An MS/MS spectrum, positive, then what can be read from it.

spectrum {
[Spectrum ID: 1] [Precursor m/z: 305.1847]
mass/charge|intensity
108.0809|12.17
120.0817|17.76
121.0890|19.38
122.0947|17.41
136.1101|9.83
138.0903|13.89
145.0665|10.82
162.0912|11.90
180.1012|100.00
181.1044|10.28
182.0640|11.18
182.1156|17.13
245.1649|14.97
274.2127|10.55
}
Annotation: Peaks explained: 245.1649 C15H21N2O+, 180.1012 C10H14NO2+, 162.0912 C10H12NO+, 138.0903 C8H12NO+, 108.0809 C7H10N+. Best ion formula, uncertain: C17H25N2O3+. Retention 4.9 min.

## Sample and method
Organism or sample type: Homo sapiens
Acquired on: maXis (Bruker Daltonics maXis series)
Preparation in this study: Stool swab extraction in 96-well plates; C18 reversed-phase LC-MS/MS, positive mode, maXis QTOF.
Sample metadata: dose: dilution factor 2; material: human stool
Title: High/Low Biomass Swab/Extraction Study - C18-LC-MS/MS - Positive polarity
Keywords: HighBiomass, LowBiomass
